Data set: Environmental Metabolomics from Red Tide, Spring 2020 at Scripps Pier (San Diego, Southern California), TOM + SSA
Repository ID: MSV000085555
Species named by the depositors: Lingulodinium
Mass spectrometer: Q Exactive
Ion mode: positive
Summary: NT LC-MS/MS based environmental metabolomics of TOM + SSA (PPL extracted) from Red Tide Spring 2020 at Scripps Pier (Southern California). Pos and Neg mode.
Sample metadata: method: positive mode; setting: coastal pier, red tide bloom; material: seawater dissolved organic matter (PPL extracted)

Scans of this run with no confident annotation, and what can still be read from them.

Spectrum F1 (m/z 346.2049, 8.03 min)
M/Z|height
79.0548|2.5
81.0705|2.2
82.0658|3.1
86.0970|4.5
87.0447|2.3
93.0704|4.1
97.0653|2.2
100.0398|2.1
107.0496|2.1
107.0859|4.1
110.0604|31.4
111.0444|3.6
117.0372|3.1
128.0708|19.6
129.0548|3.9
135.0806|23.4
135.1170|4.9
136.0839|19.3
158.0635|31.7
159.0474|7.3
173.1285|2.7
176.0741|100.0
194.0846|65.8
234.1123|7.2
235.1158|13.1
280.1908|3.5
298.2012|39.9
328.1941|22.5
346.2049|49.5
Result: Tentative composition C17H32NO4S+. Estimated probability 0.87.
Peak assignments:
m/z 86.0970 C5H12N+
m/z 93.0704 C7H9+
m/z 107.0859 C8H11+
m/z 110.0604 C6H8NO+
m/z 128.0708 C6H10NO2+
m/z 135.0806 C9H11O+
m/z 135.1170 C10H15+
m/z 158.0635 C7H12NOS+ (loss of C10H20O3)
m/z 159.0474 C7H11O2S+ (loss of C10H21NO2)
m/z 176.0741 C7H14NO2S+ (loss of C10H18O2)
m/z 194.0846 C7H16NO3S+ (loss of C10H16O)
m/z 235.1158 C14H19OS+ (loss of C3H13NO3)
m/z 298.2012 C16H28NO4+ (loss of CH4S)
m/z 328.1941 C17H30NO3S+ (loss of H2O)
m/z 346.2049 C17H32NO4S+ (precursor)

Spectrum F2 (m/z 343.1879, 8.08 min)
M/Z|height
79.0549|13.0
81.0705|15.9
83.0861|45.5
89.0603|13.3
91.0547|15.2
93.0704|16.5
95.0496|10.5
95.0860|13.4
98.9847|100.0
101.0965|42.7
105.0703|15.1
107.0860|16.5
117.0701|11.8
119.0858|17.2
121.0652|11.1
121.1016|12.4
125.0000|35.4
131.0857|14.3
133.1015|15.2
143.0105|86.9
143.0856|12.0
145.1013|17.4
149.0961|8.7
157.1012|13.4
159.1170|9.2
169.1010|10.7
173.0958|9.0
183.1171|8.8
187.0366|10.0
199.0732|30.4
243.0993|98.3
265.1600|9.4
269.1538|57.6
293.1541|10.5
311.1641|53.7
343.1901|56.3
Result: Tentatively bis(2-butoxyethyl) 2-hydroxyethyl phosphate, CCCCOCCOP(=O)(OCCO)OCCOCCCC or a related isomer (C14H31O7P, [M+H]+). This scan alone may not settle the call. Estimated probability 0.50.
Possible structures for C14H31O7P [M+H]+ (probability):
bis(2-butoxyethyl) 2-hydroxyethyl phosphate, CCCCOCCOP(=O)(OCCO)OCCOCCCC: 0.16
something else: 0.84
Peak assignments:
m/z 79.0549 C6H7+
m/z 81.0705 C6H9+
m/z 83.0861 C6H11+
m/z 89.0603 C4H9O2+
m/z 91.0547 C7H7+
m/z 93.0704 C7H9+
m/z 95.0496 C6H7O+
m/z 95.0860 C7H11+
m/z 98.9847 H4O4P+
m/z 101.0965 C6H13O+
m/z 105.0703 C8H9+
m/z 107.0860 C8H11+
m/z 117.0701 C9H9+
m/z 119.0858 C9H11+
m/z 121.0652 C8H9O+
m/z 121.1016 C9H13+
m/z 125.0000 C2H6O4P+
m/z 131.0857 C10H11+
m/z 133.1015 C10H13+
m/z 143.0105 C2H8O5P+
m/z 143.0856 C11H11+
m/z 145.1013 C11H13+ (loss of C3H19O7P)
m/z 149.0961 C10H13O+ (loss of C4H19O6P)
m/z 157.1012 C12H13+ (loss of C2H19O7P)
m/z 159.1170 C12H15+ (loss of C2H17O7P)
m/z 169.1010 C13H13+ (loss of CH19O7P)
m/z 173.0958 C12H13O+ (loss of C2H19O6P)
m/z 183.1171 C14H15+ (loss of H17O7P)
m/z 187.0366 C4H12O6P+ (loss of C10H20O)
m/z 199.0732 C6H16O5P+ (loss of C8H16O2)
m/z 243.0993 C8H20O6P+ (loss of C6H12O)
m/z 343.1901 C14H32O7P+ (precursor)

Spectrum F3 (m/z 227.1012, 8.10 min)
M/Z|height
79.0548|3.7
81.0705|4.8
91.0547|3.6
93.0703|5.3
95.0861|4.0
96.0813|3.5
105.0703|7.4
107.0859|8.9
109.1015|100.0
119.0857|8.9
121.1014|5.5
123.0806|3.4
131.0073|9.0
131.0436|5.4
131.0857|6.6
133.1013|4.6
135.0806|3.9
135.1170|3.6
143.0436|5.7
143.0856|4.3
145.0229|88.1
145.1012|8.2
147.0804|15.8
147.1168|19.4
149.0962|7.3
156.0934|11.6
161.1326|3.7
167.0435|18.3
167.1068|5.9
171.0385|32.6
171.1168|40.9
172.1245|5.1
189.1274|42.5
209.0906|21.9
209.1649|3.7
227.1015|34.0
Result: Tentative composition C13H18ClO+. The selected precursor is its M+2 isotope peak. Estimated probability 0.76.

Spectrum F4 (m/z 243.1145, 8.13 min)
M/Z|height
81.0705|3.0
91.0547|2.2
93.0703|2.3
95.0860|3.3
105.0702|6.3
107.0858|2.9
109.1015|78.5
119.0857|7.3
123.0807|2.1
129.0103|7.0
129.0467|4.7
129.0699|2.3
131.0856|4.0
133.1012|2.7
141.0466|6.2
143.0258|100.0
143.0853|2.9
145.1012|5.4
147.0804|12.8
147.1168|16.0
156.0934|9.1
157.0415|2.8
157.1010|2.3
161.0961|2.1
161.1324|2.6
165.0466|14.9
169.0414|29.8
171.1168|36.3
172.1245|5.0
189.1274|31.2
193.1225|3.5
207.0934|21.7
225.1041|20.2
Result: C13H20ClO2+; most likely C13H19ClO2 as [M+H]+. No structure assigned. Estimated probability 0.87.
Peak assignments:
m/z 105.0702 C8H9+ (loss of C5H11ClO2)
m/z 109.1015 C8H13+ (loss of C5H7ClO2)
m/z 119.0857 C9H11+ (loss of C4H9ClO2)
m/z 129.0103 C6H6ClO+ (loss of C7H14O)
m/z 129.0467 C7H10Cl+ (loss of C6H10O2)
m/z 131.0856 C10H11+ (loss of C3H9ClO2)
m/z 141.0466 C8H10Cl+ (loss of C5H10O2)
m/z 143.0258 C7H8ClO+ (loss of C6H12O)
m/z 145.1012 C11H13+ (loss of C2H7ClO2)
m/z 147.0804 C10H11O+ (loss of C3H9ClO)
m/z 147.1168 C11H15+ (loss of C2H5ClO2)
m/z 165.0466 C10H10Cl+ (loss of C3H10O2)
m/z 169.0414 C9H10ClO+ (loss of C4H10O)
m/z 171.1168 C13H15+ (loss of H5ClO2)
m/z 189.1274 C13H17O+ (loss of H3ClO)
m/z 207.0934 C13H16Cl+ (loss of 2 H2O)
m/z 225.1041 C13H18ClO+ (loss of H2O)

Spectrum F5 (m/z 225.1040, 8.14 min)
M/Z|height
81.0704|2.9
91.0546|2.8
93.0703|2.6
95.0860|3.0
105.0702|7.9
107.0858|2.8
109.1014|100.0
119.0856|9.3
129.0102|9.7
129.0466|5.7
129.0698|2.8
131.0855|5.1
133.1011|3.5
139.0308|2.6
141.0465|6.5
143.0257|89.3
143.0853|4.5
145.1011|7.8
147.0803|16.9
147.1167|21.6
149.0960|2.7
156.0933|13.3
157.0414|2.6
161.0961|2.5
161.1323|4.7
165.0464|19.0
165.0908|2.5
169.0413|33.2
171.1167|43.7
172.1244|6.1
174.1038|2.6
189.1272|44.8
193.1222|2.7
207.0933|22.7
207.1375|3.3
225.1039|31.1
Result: C13H18ClO+; most likely C13H17ClO as [M+H]+. No structure assigned. Estimated probability 0.79.
Peak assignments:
m/z 105.0702 C8H9+ (loss of C5H9ClO)
m/z 109.1014 C8H13+ (loss of C5H5ClO)
m/z 119.0856 C9H11+ (loss of C4H7ClO)
m/z 129.0102 C6H6ClO+ (loss of C7H12)
m/z 129.0466 C7H10Cl+ (loss of C6H8O)
m/z 131.0855 C10H11+ (loss of C3H7ClO)
m/z 141.0465 C8H10Cl+ (loss of C5H8O)
m/z 143.0257 C7H8ClO+ (loss of C6H10)
m/z 143.0853 C11H11+ (loss of C2H7ClO)
m/z 145.1011 C11H13+ (loss of C2H5ClO)
m/z 147.0803 C10H11O+ (loss of C3H7Cl)
m/z 147.1167 C11H15+ (loss of C2H3ClO)
m/z 161.1323 C12H17+ (loss of CHClO)
m/z 165.0464 C10H10Cl+ (loss of C3H8O)
m/z 169.0413 C9H10ClO+ (loss of C4H8)
m/z 171.1167 C13H15+ (loss of H3ClO)
m/z 189.1272 C13H17O+ (loss of HCl)
m/z 207.0933 C13H16Cl+ (loss of H2O)
m/z 225.1039 C13H18ClO+ (precursor)

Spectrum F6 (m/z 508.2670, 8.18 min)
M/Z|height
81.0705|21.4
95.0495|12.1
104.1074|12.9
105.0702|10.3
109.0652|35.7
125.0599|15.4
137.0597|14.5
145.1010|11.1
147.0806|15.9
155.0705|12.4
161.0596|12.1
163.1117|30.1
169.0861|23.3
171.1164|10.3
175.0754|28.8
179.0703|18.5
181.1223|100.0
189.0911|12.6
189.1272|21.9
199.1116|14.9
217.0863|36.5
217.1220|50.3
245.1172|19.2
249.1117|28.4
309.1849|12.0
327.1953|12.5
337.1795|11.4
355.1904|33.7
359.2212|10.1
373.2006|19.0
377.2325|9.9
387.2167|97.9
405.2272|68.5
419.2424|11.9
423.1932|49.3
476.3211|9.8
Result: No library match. Ranked ion formulas (unconfirmed): C23H43NO9P+ (score 0.44, explains 100%). By mass alone: 171.1164 C13H15+, 169.0861 C9H13O3+, 163.1117 C11H15O+, 155.0705 C8H11O3+, 145.1010 C11H13+, 125.0599 C7H9O2+, 109.0652 C7H9O+, 105.0702 C8H9+, 104.1074 C5H14NO+, 95.0495 C6H7O+, 81.0705 C6H9+.

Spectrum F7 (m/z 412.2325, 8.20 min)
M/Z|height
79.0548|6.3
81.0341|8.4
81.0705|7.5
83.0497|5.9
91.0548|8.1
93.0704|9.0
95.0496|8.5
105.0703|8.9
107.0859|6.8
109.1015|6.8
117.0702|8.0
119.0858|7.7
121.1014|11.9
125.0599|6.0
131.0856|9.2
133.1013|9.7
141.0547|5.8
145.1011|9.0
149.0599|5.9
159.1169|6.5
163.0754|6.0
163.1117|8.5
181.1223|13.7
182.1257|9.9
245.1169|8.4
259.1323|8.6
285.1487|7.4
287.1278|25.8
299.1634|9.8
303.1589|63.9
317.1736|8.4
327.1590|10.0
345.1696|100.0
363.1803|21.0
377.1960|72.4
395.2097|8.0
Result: C21H34NO7+; most likely C21H30O7 as [M+NH4]+. No structure assigned. Estimated probability 0.89.
Peak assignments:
m/z 79.0548 C6H7+
m/z 81.0341 C5H5O+
m/z 81.0705 C6H9+
m/z 83.0497 C5H7O+
m/z 91.0548 C7H7+
m/z 93.0704 C7H9+
m/z 95.0496 C6H7O+
m/z 105.0703 C8H9+
m/z 107.0859 C8H11+
m/z 109.1015 C8H13+
m/z 117.0702 C9H9+
m/z 119.0858 C9H11+
m/z 121.1014 C9H13+
m/z 125.0599 C7H9O2+
m/z 131.0856 C10H11+
m/z 133.1013 C10H13+
m/z 141.0547 C7H9O3+
m/z 145.1011 C11H13+
m/z 149.0599 C9H9O2+
m/z 159.1169 C12H15+
m/z 163.0754 C10H11O2+
m/z 163.1117 C11H15O+
m/z 181.1223 C11H17O2+
m/z 285.1487 C18H21O3+ (loss of C3H13NO4)
m/z 303.1589 C18H23O4+ (loss of C3H11NO3)
m/z 327.1590 C20H23O4+ (loss of CH11NO3)
m/z 345.1696 C20H25O5+ (loss of CH9NO2)
m/z 363.1803 C20H27O6+ (loss of CH7NO)
m/z 377.1960 C21H29O6+ (loss of H2O + NH3)

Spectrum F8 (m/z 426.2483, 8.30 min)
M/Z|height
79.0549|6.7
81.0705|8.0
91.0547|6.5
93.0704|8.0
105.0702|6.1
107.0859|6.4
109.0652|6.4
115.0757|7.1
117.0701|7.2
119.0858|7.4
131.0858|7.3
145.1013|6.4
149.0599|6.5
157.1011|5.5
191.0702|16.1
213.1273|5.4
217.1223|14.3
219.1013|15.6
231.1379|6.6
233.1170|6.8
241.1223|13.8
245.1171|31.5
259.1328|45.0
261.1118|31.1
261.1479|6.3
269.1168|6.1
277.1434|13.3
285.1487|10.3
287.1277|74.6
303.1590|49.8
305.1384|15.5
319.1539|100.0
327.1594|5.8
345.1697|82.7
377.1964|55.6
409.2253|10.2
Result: C22H36NO7+; most likely C22H32O7 as [M+NH4]+. No structure assigned. Some main peaks are unassigned, so the spectrum may be mixed.

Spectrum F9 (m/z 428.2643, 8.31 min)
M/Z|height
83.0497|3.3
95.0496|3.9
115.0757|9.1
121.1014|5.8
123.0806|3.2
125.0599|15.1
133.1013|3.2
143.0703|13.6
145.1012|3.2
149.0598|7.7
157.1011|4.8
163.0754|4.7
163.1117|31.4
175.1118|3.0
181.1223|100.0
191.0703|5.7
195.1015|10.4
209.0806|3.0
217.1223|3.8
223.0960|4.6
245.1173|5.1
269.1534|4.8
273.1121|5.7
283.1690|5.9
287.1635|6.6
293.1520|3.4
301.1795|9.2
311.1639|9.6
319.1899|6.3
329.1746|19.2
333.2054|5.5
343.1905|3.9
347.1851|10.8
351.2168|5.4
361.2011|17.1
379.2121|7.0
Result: C22H38NO7+; most likely C22H34O7 as [M+NH4]+. No structure assigned. Estimated probability 0.87.
Peak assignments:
m/z 115.0757 C6H11O2+
m/z 121.1014 C9H13+
m/z 125.0599 C7H9O2+
m/z 143.0703 C7H11O3+
m/z 149.0598 C9H9O2+
m/z 157.1011 C12H13+
m/z 163.0754 C10H11O2+
m/z 163.1117 C11H15O+
m/z 181.1223 C11H17O2+
m/z 191.0703 C11H11O3+
m/z 195.1015 C11H15O3+
m/z 223.0960 C12H15O4+
m/z 283.1690 C19H23O2+ (loss of C3H15NO5)
m/z 301.1795 C19H25O3+ (loss of C3H13NO4)
m/z 311.1639 C20H23O3+ (loss of C2H15NO4)
m/z 319.1899 C19H27O4+ (loss of C3H11NO3)
m/z 329.1746 C20H25O4+ (loss of C2H13NO3)
m/z 333.2054 C20H29O4+ (loss of C2H9NO3)
m/z 347.1851 C20H27O5+ (loss of C2H11NO2)
m/z 351.2168 C20H31O5+ (loss of C2H7NO2)
m/z 361.2011 C21H29O5+ (loss of CH9NO2)
m/z 379.2121 C21H31O6+ (loss of CH7NO)

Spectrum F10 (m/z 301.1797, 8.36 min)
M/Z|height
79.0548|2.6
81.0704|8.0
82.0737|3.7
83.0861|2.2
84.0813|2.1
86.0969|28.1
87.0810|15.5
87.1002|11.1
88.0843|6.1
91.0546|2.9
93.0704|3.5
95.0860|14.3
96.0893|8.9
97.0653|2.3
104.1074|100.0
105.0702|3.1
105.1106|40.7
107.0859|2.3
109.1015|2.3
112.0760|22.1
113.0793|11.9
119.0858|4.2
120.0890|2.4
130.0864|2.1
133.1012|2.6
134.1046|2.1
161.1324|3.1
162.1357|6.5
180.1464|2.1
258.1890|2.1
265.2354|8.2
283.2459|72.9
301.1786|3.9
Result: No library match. Formula: undetermined. By mass alone: 112.0760 C6H10NO+, 104.1074 C5H14NO+, 95.0860 C7H11+, 87.0810 C5H11O+, 86.0969 C5H12N+, 81.0704 C6H9+.

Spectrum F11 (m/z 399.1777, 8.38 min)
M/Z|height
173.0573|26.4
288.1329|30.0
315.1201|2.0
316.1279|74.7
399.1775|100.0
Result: Tentative composition C21H28NaO6+. Estimated probability 0.68.
Peak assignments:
m/z 173.0573 C9H10NaO2+
m/z 288.1329 C15H21NaO4+•
m/z 316.1279 C16H21NaO5+•
m/z 399.1775 C21H28NaO6+ (precursor)

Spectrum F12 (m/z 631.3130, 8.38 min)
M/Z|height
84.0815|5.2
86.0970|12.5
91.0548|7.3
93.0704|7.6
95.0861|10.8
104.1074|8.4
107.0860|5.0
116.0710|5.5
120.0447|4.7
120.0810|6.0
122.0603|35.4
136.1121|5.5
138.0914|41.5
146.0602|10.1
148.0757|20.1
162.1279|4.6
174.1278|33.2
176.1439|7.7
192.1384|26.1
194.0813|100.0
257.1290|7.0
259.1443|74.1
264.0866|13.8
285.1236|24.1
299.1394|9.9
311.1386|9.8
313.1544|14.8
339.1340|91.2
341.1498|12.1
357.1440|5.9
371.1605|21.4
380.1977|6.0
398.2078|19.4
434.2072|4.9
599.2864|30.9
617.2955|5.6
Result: C35H43N4O7+; most likely C35H42N4O7 as [M+H]+. No structure assigned. Estimated probability 0.85.
Peak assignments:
m/z 84.0815 C5H10N+
m/z 86.0970 C5H12N+
m/z 91.0548 C7H7+
m/z 93.0704 C7H9+
m/z 95.0861 C7H11+
m/z 104.1074 C5H14NO+
m/z 107.0860 C8H11+
m/z 116.0710 C5H10NO2+
m/z 120.0447 C7H6NO+
m/z 122.0603 C7H8NO+
m/z 136.1121 C9H14N+
m/z 138.0914 C8H12NO+
m/z 146.0602 C9H8NO+
m/z 148.0757 C9H10NO+
m/z 162.1279 C11H16N+
m/z 174.1278 C12H16N+
m/z 176.1439 C12H18N+
m/z 192.1384 C12H18NO+
m/z 194.0813 C10H12NO3+
m/z 257.1290 C15H17N2O2+
m/z 259.1443 C15H19N2O2+
m/z 264.0866 C13H14NO5+
m/z 285.1236 C16H17N2O3+
m/z 299.1394 C17H19N2O3+
m/z 311.1386 C18H19N2O3+
m/z 313.1544 C18H21N2O3+
m/z 339.1340 C19H19N2O4+
m/z 341.1498 C19H21N2O4+
m/z 357.1440 C19H21N2O5+
m/z 371.1605 C20H23N2O5+
m/z 380.1977 C22H26N3O3+
m/z 398.2078 C22H28N3O4+
m/z 434.2072 C25H28N3O4+ (loss of C10H15NO3)
m/z 599.2864 C34H39N4O6+ (loss of CH4O)

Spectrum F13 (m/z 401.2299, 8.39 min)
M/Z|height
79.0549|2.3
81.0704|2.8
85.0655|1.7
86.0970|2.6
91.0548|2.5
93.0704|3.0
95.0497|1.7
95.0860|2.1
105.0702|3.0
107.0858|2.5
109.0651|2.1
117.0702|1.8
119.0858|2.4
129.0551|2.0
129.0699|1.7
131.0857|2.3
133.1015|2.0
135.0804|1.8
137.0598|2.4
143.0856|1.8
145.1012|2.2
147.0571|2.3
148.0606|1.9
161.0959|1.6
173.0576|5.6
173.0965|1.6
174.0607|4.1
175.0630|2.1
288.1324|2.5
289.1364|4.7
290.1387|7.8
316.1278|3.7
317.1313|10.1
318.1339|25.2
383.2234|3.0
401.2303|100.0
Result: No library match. Formula: undetermined. By mass alone: 148.0606 C5H10NO4+, 145.1012 C11H13+, 143.0856 C11H11+, 137.0598 C8H9O2+, 135.0804 C9H11O+, 133.1015 C10H13+, 131.0857 C10H11+, 129.0699 C10H9+, 129.0551 C6H9O3+, 119.0858 C9H11+, 117.0702 C9H9+, 109.0651 C7H9O+, 107.0858 C8H11+, 105.0702 C8H9+, 95.0860 C7H11+, 95.0497 C6H7O+, 93.0704 C7H9+, 91.0548 C7H7+, 86.0970 C5H12N+, 81.0704 C6H9+.

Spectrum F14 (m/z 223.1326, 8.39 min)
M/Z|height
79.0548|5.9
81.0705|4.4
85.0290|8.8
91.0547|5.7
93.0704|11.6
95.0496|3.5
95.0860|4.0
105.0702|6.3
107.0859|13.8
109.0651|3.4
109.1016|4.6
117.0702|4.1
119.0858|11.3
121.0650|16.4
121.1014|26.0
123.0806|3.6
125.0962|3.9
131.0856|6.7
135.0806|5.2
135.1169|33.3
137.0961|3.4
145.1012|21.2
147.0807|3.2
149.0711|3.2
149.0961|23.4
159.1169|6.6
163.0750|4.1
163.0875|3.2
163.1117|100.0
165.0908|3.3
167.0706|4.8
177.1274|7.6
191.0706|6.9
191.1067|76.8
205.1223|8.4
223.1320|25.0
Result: The ion is C13H19O3+. This scan alone may not settle the call. Estimated probability 0.98.
Peak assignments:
m/z 79.0548 C6H7+ (loss of C7H12O3)
m/z 81.0705 C6H9+ (loss of C7H10O3)
m/z 85.0290 C4H5O2+ (loss of C9H14O)
m/z 91.0547 C7H7+ (loss of C6H12O3)
m/z 93.0704 C7H9+ (loss of C6H10O3)
m/z 105.0702 C8H9+ (loss of C5H10O3)
m/z 107.0859 C8H11+ (loss of C5H8O3)
m/z 109.1016 C8H13+ (loss of C5H6O3)
m/z 117.0702 C9H9+ (loss of C4H10O3)
m/z 119.0858 C9H11+ (loss of C4H8O3)
m/z 121.0650 C8H9O+ (loss of C5H10O2)
m/z 121.1014 C9H13+ (loss of C4H6O3)
m/z 131.0856 C10H11+ (loss of C3H8O3)
m/z 135.0806 C9H11O+ (loss of C4H8O2)
m/z 135.1169 C10H15+ (loss of C3H4O3)
m/z 145.1012 C11H13+ (loss of C2H6O3)
m/z 149.0961 C10H13O+ (loss of C3H6O2)
m/z 159.1169 C12H15+ (loss of CH2O2 + H2O)
m/z 163.0750 C10H11O2+ (loss of C3H8O)
m/z 163.1117 C11H15O+ (loss of C2H4O2)
m/z 167.0706 C9H11O3+ (loss of C4H8)
m/z 177.1274 C12H17O+ (loss of CH2O2)
m/z 191.1067 C12H15O2+ (loss of CH4O)
m/z 205.1223 C13H17O2+ (loss of H2O)
m/z 223.1320 C13H19O3+ (precursor)

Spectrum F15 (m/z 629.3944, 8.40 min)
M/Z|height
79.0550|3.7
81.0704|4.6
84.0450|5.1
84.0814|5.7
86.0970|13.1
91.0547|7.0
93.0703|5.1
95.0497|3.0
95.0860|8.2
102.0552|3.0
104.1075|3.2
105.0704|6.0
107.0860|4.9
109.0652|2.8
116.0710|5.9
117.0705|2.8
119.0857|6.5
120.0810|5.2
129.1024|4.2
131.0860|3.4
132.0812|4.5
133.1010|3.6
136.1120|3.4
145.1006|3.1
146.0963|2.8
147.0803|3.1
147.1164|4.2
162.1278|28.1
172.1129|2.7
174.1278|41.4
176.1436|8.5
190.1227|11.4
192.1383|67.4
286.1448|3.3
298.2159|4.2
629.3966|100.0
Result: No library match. Ranked ion formulas (unconfirmed): C39H53N2O5+ (score 0.43, explains 84%). By mass alone: 174.1278 C12H16N+, 162.1278 C11H16N+, 136.1120 C9H14N+, 133.1010 C10H13+, 132.0812 C9H10N+, 131.0860 C10H11+, 119.0857 C9H11+, 116.0710 C5H10NO2+, 107.0860 C8H11+, 105.0704 C8H9+, 95.0860 C7H11+, 93.0703 C7H9+, 91.0547 C7H7+, 81.0704 C6H9+.
